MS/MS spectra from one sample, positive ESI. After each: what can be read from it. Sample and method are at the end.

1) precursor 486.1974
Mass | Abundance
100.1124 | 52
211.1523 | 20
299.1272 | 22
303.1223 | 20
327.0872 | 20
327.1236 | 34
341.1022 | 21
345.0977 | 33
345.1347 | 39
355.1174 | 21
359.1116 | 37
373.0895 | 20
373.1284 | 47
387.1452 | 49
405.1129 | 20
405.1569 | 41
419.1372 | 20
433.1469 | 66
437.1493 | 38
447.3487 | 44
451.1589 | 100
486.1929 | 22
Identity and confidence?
Composition C22H32NO11+; not identified further. A better scan would help confirm this. Retention 4.6 min.
Fragment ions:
486.1929 C22H32NO11+ precursor
451.1589 C22H27O10+ loss of H2O + NH3
387.1452 C21H23O7+ loss of CH9NO4
373.1284 C20H21O7+
359.1116 C19H19O7+
355.1174 C20H19O6+
345.1347 C19H21O6+
341.1022 C19H17O6+
327.1236 C19H19O5+
303.1223 C17H19O5+

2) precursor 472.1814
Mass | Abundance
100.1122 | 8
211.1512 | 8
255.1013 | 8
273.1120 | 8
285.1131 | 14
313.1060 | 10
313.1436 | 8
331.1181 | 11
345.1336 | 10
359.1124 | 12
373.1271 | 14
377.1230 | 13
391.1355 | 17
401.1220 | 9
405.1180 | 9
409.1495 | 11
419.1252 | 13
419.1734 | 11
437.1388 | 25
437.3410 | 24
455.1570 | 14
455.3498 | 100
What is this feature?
C21H30NO11+; most likely C21H26O11 as [M+NH4]+. No structure assigned. Retention 4.7 min.

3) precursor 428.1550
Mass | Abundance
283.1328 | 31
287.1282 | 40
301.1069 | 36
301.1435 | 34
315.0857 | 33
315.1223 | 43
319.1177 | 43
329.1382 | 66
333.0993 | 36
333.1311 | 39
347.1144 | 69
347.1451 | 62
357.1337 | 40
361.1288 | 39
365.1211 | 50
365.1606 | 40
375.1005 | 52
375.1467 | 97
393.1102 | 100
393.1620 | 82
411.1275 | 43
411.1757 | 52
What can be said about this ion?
Composition C19H26NO10+; not identified further. A better scan would help confirm this. Retention 4.5 min.

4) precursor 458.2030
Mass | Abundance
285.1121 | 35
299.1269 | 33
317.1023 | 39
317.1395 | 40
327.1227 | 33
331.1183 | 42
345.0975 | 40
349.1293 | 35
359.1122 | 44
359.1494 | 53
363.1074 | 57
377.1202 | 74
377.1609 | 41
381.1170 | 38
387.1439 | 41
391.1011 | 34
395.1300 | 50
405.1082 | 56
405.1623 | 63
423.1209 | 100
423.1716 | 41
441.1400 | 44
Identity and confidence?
Composition C21H32NO10+; not identified further. Retention 4.4 min.
Fragment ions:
405.1623 C17H27NO10+•
387.1439 C21H23O7+ loss of H9NO3
381.1170 C18H21O9+ loss of C3H11NO
377.1609 C20H25O7+ loss of CH7NO3
363.1074 C18H19O8+ loss of C3H13NO2
359.1494 C20H23O6+ loss of CH9NO4
359.1122 C19H19O7+ loss of C2H13NO3
349.1293 C18H21O7+
345.0975 C18H17O7+
331.1183 C18H19O6+
327.1227 C19H19O5+
317.1395 C18H21O5+
299.1269 C18H19O4+

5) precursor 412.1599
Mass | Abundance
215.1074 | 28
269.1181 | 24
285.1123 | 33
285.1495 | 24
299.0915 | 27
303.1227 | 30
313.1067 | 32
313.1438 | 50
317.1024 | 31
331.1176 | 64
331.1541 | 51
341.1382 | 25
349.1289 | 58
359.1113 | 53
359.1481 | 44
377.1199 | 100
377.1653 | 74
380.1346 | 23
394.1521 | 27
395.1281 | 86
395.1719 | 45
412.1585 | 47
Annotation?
Composition C19H26NO9+; not identified further. Retention 4.4 min.
Fragment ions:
412.1585 C19H26NO9+ precursor
380.1346 C18H22NO8+ loss of CH4O
359.1113 C19H19O7+ loss of 2 H2O + NH3
349.1289 C18H21O7+ loss of CH5NO2
331.1176 C18H19O6+ loss of CH7NO3
317.1024 C17H17O6+ loss of C2H9NO3
313.1067 C18H17O5+ loss of CH9NO4
303.1227 C17H19O5+
299.0915 C17H15O5+
285.1495 C18H21O3+
285.1123 C17H17O4+
269.1181 C17H17O3+
215.1074 C14H15O2+

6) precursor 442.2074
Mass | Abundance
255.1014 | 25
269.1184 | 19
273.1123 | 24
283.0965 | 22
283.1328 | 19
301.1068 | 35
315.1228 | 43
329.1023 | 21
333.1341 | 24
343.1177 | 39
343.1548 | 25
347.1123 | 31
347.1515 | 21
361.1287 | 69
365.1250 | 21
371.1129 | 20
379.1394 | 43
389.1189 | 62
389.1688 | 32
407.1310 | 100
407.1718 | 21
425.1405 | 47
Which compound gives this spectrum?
Composition C21H32NO9+; not identified further. Retention 4.4 min.
Fragment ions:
407.1718 C21H27O8+ loss of H2O + NH3
389.1688 C17H27NO9+•
379.1394 C19H23O8+ loss of C2H9NO
365.1250 C18H21O8+ loss of C3H11NO
361.1287 C19H21O7+ loss of C2H11NO2
347.1123 C18H19O7+ loss of C3H13NO2
343.1548 C20H23O5+ loss of CH9NO4
343.1177 C19H19O6+ loss of C2H13NO3
333.1341 C18H21O6+
329.1023 C18H17O6+
315.1228 C18H19O5+
283.1328 C18H19O3+

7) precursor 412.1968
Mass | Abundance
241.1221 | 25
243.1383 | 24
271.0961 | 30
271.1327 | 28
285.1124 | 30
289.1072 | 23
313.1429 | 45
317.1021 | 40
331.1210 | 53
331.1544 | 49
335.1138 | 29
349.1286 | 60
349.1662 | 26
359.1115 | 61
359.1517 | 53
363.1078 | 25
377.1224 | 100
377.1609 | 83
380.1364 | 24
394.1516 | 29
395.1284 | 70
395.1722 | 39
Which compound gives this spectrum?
C20H30NO8+; most likely C20H26O8 as [M+NH4]+. No structure assigned. Retention 4.6 min.
Fragment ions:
377.1609 C20H25O7+ loss of H2O + NH3
349.1662 C19H25O6+ loss of CH5NO2
349.1286 C18H21O7+ loss of C2H9NO
335.1138 C17H19O7+ loss of C3H11NO
331.1544 C19H23O5+ loss of CH7NO3
317.1021 C17H17O6+ loss of C3H13NO2
313.1429 C19H21O4+ loss of CH9NO4
285.1124 C17H17O4+
271.1327 C17H19O3+
243.1383 C16H19O2+

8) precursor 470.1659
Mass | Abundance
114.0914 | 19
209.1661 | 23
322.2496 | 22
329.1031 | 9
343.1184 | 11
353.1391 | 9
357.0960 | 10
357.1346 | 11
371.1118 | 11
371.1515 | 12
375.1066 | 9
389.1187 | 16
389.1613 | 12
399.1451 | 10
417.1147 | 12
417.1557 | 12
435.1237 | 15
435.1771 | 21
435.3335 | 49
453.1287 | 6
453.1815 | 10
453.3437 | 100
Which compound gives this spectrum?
C21H28NO11+; most likely C21H24O11 as [M+NH4]+. No structure assigned. Some main peaks are unassigned, so the spectrum may be mixed. Retention 4.4 min.

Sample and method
Source given for the study: environmental samples
Mass spectrometer: Q Exactive
Extract: solid phase extraction (PPL), methanol
Material: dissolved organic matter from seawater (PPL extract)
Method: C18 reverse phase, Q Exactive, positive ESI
Study: Lab ETNP 2017 and 2018
